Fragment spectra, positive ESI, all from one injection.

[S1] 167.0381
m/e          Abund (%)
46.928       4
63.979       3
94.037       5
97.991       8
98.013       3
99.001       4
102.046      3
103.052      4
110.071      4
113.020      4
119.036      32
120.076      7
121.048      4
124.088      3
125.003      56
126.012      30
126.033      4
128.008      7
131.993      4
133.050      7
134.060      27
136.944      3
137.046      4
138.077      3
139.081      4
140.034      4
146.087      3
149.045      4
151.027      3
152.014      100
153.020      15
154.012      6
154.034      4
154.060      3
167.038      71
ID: Tentatively Thiopurine s-methylether, CSc1ncnc2nc[nH]c12 (C6H6N4S, [M+H]+). A better scan would help confirm this. Eluted at 109 s.
Peak formulas, by exact mass: 99.001 C3H3N2S+ loss of C3H4N2; 119.036 C5H3N4+ loss of CH4S; 125.003 C4H3N3S+•; 126.012 C4H4N3S+ loss of C2H3N; 133.050 C6H5N4+ loss of H2S; 152.014 C5H4N4S+•; 167.038 precursor
Ranked candidates for C6H6N4S [M+H]+: Thiopurine s-methylether, CSc1ncnc2nc[nH]c12, p=0.52; something else, p=0.48

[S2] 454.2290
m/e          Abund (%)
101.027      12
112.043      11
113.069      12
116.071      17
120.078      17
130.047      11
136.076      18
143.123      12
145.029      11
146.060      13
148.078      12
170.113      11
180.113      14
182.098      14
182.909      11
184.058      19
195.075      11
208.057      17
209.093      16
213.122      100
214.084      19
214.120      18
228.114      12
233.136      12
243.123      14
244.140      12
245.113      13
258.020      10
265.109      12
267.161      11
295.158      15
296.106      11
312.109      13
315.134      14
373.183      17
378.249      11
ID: Low-mass fragments fit 136.076 C8H10NO+, 116.071 C5H10NO2+. Formula: undetermined. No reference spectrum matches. Eluted at 111 s.

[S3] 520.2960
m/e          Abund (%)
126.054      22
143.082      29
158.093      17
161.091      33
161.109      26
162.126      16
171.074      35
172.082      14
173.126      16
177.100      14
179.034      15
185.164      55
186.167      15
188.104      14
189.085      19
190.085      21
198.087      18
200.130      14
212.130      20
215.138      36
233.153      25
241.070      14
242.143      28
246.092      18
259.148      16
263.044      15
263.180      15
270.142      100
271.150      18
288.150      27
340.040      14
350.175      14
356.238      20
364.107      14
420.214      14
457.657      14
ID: Ion formula probably C22H42N5O9+. Eluted at 117 s.
Peak formulas, by exact mass: 143.082 C6H11N2O2+; 158.093 C6H12N3O2+; 161.091 C6H13N2O3+; 171.074 C5H9N5O2+•; 172.082 C5H10N5O2+; 177.100 C8H11N5+•; 185.164 C10H21N2O+; 190.085 C11H12NO2+; 198.087 C8H12N3O3+; 200.130 C13H16N2+•; 212.130 C14H16N2+•; 233.153 C15H21O2+; 241.070 C11H13O6+; 271.150 C9H23N2O7+; 288.150 C7H22N5O7+; 356.238 C14H34N3O7+ loss of C8H8N2O2; 420.214 C21H30N3O6+ loss of CH12N2O3
Ranked candidates for C22H41N5O9 [M+H]+: Seryl-Threonyl-Valyl-Leucyl-Threonine, CC(C)CC(NC(=O)C(NC(=O)C(NC(=O)C(N)CO)C(C)O)C(C)C)C(=O)NC(C(=O)O)C(C)O, p=0.22; something else, p=0.78

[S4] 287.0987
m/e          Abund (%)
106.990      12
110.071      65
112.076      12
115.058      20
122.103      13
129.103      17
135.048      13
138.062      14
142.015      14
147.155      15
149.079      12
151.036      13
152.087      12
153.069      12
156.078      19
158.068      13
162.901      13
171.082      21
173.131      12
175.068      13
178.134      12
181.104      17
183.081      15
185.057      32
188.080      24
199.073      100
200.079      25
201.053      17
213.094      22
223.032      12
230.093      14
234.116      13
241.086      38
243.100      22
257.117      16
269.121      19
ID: Ion formula probably C13H16N2NaO4+. This ion alone may not settle the call. Eluted at 126 s.

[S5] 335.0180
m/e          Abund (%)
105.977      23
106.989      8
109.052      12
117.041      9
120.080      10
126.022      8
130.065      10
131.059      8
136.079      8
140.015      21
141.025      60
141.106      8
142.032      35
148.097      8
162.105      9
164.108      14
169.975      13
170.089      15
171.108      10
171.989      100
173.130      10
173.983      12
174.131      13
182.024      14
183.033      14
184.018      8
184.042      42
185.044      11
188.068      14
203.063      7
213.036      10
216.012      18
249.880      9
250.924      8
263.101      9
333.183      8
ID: Low-mass fragments fit 130.065 C9H8N+, 120.080 C8H10N+. Formula: undetermined. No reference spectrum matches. Eluted at 140 s.

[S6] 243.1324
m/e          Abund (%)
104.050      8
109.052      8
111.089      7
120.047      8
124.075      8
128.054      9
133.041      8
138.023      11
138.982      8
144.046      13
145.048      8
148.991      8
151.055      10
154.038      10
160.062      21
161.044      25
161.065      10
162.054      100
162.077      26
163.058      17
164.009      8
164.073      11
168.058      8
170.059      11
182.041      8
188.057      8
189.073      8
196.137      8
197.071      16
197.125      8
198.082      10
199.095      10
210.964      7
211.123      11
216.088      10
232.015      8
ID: Formula: undetermined. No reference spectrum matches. Eluted at 141 s.

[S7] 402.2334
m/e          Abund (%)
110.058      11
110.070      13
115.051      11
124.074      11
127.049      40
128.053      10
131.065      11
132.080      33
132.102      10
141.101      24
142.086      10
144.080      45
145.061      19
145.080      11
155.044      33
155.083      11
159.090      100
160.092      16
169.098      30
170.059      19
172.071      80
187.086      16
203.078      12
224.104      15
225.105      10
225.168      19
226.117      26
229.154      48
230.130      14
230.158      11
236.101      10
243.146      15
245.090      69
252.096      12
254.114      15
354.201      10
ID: Low-mass fragments fit 172.071 C6H10N3O3+, 155.044 C6H7N2O3+, 144.080 C10H10N+, 132.102 C6H14NO2+, 132.080 C9H10N+, 110.070 C5H8N3+. Formula: undetermined. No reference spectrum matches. Eluted at 146 s.

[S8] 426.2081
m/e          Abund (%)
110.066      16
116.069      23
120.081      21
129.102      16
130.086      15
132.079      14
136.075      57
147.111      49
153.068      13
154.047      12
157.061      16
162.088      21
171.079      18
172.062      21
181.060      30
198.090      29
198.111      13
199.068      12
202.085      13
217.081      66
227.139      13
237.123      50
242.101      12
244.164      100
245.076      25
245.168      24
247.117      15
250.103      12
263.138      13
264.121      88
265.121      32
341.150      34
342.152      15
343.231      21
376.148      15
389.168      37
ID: Low-mass fragments fit 129.102 C6H13N2O+, 116.069 C5H10NO2+. Formula: undetermined. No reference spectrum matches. Eluted at 149 s.

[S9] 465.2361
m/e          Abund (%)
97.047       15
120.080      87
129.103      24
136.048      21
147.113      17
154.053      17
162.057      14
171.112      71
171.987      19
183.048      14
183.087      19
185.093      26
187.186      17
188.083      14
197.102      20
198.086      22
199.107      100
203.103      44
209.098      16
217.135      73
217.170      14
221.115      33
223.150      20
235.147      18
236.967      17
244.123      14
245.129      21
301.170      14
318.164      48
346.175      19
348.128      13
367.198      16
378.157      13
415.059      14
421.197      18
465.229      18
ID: Low-mass fragments fit 129.103 C6H13N2O+, 120.080 C8H10N+. Formula: undetermined. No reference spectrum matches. Eluted at 151 s.

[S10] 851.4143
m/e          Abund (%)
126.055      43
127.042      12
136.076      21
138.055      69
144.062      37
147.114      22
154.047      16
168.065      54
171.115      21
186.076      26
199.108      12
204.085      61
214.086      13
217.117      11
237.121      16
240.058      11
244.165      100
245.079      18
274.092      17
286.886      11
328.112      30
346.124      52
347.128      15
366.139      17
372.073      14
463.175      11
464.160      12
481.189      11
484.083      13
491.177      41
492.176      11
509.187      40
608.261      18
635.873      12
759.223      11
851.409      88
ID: Low-mass fragments fit 136.076 C8H10NO+, 126.055 C6H8NO2+. Formula: undetermined. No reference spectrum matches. Eluted at 158 s.

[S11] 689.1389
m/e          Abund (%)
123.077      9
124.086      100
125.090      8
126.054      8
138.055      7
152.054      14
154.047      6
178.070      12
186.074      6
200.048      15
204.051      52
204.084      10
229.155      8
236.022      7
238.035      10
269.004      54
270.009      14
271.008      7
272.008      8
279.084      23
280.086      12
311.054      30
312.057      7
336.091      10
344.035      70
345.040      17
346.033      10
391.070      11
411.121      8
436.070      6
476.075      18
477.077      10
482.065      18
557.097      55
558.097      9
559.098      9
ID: Losses from the precursor: C5H8O4 to 557.097. Low-mass fragments fit 138.055 C7H8NO2+, 124.086 C6H10N3+. Formula: undetermined. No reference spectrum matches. Eluted at 160 s.

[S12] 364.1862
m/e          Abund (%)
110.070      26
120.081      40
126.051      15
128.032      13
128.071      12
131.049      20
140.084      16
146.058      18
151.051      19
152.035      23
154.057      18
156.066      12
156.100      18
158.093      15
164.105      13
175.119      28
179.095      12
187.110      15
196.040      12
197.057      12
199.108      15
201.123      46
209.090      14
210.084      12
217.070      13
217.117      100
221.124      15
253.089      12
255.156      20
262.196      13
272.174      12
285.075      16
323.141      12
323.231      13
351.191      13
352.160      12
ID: Ion C18H26N3O5+, likely [M+H]+ of C18H25N3O5; structure open. Class: Carboxylic acids and derivatives. A better scan would help confirm this. Eluted at 162 s.
Peak formulas, by exact mass: 120.081 C8H10N+; 128.071 C6H10NO2+; 131.049 C9H7O+; 152.035 C7H6NO3+; 156.066 C7H10NO3+; 197.057 C11H7N3O+•; 199.108 C9H15N2O3+ loss of C9H11NO2; 201.123 C9H17N2O3+ loss of C9H9NO2; 217.117 C9H17N2O4+ loss of C9H9NO; 255.156 C12H21N3O3+•; 272.174 C16H22N3O+ loss of C2H4O4
Ranked candidates for C18H25N3O5 [M+H]+: Phe-Thr-Pro, CC(O)C(NC(=O)C(N)Cc1ccccc1)C(=O)N1CCCC1C(=O)O, p=0.43; Thr-Phe-Pro, CC(O)C(N)C(=O)NC(Cc1ccccc1)C(=O)N1CCCC1C(=O)O, p=0.09; something else, p=0.48

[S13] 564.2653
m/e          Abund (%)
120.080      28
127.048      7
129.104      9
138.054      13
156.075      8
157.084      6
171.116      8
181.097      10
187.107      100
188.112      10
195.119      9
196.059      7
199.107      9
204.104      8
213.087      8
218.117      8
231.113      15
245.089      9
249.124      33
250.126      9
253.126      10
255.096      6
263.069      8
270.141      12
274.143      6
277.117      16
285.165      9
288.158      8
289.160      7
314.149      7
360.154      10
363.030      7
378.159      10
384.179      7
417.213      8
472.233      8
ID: Ion formula probably C26H38N5O9+. Eluted at 162 s.
Peak formulas, by exact mass: 120.080 C8H10N+; 138.054 C7H8NO2+; 171.116 C13H15+; 181.097 C9H13N2O2+; 187.107 C8H15N2O3+; 196.059 C9H10NO4+; 199.107 C9H15N2O3+; 213.087 C9H13N2O4+; 218.117 C13H16NO2+; 231.113 C13H15N2O2+; 249.124 C13H17N2O3+; 255.096 C11H15N2O5+; 263.069 C17H11O3+; 270.141 C7H20N5O6+; 274.143 C16H20NO3+; 288.158 C17H22NO3+; 314.149 C17H20N3O3+; 360.154 C18H22N3O5+; 378.159 C13H24N5O8+ loss of C13H14O; 384.179 C22H26NO5+ loss of C4H12N4O4

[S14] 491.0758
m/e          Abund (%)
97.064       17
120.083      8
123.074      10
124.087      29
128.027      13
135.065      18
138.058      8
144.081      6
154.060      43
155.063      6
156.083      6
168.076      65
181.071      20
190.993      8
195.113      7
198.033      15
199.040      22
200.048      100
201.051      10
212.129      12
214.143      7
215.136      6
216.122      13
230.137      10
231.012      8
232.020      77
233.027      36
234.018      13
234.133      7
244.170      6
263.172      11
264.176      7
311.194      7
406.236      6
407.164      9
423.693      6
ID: Low-mass fragments fit 168.076 C7H10N3O2+, 154.060 C6H8N3O2+, 144.081 C10H10N+. Formula: undetermined. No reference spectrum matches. Eluted at 165 s.

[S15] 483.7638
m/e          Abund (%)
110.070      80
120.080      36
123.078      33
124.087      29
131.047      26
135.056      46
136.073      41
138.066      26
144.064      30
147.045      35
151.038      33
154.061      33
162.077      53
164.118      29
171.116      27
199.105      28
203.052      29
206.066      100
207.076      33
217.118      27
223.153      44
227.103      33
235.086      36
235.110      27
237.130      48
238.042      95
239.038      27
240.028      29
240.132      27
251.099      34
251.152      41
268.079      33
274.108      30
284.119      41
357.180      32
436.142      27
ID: Low-mass fragments fit 171.116 C13H15+, 120.080 C8H10N+. Formula: undetermined. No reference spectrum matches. Eluted at 166 s.

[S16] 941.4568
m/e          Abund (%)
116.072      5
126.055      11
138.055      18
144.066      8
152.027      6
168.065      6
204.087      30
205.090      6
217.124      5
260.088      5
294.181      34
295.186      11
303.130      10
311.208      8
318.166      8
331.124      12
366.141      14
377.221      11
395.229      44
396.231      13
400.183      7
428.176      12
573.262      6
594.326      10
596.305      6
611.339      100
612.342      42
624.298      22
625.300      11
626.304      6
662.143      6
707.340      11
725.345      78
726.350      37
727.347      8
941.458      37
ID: Low-mass fragments fit 144.066 C6H10NO3+, 138.055 C7H8NO2+, 126.055 C6H8NO2+. Formula: undetermined. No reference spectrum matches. Eluted at 169 s.

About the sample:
The study covers: Homo sapiens, Rattus norvegicus
Mass spectrometer: maXis
Preparation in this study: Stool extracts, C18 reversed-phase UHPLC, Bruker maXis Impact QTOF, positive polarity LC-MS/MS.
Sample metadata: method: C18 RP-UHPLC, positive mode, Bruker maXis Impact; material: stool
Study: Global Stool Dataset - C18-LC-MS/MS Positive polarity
